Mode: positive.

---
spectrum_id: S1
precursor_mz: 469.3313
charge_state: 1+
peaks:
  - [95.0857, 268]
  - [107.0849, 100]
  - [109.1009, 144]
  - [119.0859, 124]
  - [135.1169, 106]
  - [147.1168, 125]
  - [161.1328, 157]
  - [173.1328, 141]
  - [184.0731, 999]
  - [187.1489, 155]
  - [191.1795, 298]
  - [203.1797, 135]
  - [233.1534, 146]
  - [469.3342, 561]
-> By mass alone: 173.1328 C13H17+, 161.1328 C12H17+, 147.1168 C11H15+, 135.1169 C10H15+, 119.0859 C9H11+, 109.1009 C8H13+, 107.0849 C8H11+, 95.0857 C7H11+. Formula: undetermined. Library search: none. Elutes at 5.5 min.

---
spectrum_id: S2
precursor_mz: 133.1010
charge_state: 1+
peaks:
  - [64.9276, 25]
  - [70.0658, 28]
  - [74.9375, 26]
  - [82.9786, 26]
  - [89.0021, 55]
  - [91.0542, 269, "C7H7+"]
  - [92.9001, 51]
  - [98.0075, 33]
  - [100.0333, 31]
  - [105.0700, 598, "C8H9+"]
  - [106.0732, 42]
  - [131.0854, 52]
  - [133.1011, 999, "C10H13+ precursor"]
-> C10H13+; most likely C10H14O as [M+H-H2O]+. No structure assigned. A better scan would help confirm this. Elutes at 5.8 min.
Structure candidates for C10H14O [M+H-H2O]+, most likely first: 4-tert-Butylphenol, CC(C)(C)c1ccc(O)cc1: 20%; p-Cymen-8-ol, Cc1ccc(C(C)(C)O)cc1: 3%; Cuminyl alcohol, CC(C)c1ccc(CO)cc1: 3%; not listed: 74%

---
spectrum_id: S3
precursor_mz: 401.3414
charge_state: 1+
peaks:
  - [81.0703, 376, "C6H9+"]
  - [95.0856, 159, "C7H11+"]
  - [105.0700, 124, "C8H9+"]
  - [107.0859, 291, "C8H11+"]
  - [109.1011, 119, "C8H13+"]
  - [119.0859, 121, "C9H11+"]
  - [133.1014, 166, "C10H13+"]
  - [145.1013, 427, "C11H13+"]
  - [147.1170, 164, "C11H15+"]
  - [159.1167, 146, "C12H15+"]
  - [161.1327, 112, "C12H17+"]
  - [227.1798, 125, "C17H23+"]
  - [383.3316, 999, "C27H43O+"]
  - [401.3399, 510, "C27H45O2+ precursor"]
-> [M+H-2H2O]+ of C27H48O4; probably 5beta-cholestane-3alpha,7alpha,12alpha,26-tetrol, CC(CO)CCCC(C)C1CCC2C3C(O)CC4CC(O)CCC4(C)C3CC(O)C12C or a near isomer. Elutes at 6.0 min.
Structure candidates for C27H48O4 [M+H-2H2O]+, most likely first: 5beta-cholestane-3alpha,7alpha,12alpha,26-tetrol, CC(CO)CCCC(C)C1CCC2C3C(O)CC4CC(O)CCC4(C)C3CC(O)C12C: 24%; not listed: 76%

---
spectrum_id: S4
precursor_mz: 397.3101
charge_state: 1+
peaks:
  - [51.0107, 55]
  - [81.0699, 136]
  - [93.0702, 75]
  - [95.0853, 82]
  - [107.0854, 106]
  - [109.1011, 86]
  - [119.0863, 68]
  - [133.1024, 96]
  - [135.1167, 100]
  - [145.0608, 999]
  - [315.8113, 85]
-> Ion formula probably C27H41O2+. Much of the strong signal is not assigned to this ion. Elutes at 6.0 min.

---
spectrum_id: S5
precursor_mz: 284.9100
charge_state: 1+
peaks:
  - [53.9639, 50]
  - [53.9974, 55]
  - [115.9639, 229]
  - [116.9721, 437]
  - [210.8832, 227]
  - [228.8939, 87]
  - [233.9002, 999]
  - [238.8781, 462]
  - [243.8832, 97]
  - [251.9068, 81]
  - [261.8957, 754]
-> Likely inorganic or metal-containing ion. Elutes at 9.6 min.

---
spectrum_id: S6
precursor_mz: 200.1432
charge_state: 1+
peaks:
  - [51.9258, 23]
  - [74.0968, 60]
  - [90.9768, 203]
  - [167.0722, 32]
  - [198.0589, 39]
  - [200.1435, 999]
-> Likely inorganic or metal-containing ion. A better scan would help confirm this. Elutes at 11.5 min.

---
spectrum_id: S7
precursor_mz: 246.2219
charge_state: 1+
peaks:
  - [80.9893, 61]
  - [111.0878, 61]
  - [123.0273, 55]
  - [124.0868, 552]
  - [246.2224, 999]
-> Ion formula probably C17H28N+. A better scan would help confirm this. Elutes at 11.7 min.

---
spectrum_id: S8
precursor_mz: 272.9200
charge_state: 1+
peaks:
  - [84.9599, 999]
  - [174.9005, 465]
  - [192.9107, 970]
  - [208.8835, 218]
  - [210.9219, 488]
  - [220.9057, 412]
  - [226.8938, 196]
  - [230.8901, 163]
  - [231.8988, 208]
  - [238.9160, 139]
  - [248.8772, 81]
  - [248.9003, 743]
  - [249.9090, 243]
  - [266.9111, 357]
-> Likely inorganic or metal-containing ion. Elutes at 12.1 min.

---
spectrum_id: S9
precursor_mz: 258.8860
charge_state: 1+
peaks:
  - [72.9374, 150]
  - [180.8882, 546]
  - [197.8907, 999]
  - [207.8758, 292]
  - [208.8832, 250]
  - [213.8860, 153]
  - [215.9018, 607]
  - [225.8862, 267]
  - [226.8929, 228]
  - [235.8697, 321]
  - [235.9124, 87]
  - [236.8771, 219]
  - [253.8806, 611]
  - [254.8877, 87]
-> Likely inorganic or metal-containing ion. Elutes at 12.1 min.

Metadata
Organism: Rattus
Mass spectrometer: Q Exactive
Preparation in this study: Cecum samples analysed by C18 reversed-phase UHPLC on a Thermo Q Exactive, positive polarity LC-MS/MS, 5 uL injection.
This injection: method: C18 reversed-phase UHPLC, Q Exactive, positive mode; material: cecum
Title: SEED - Rat Cecum
Repository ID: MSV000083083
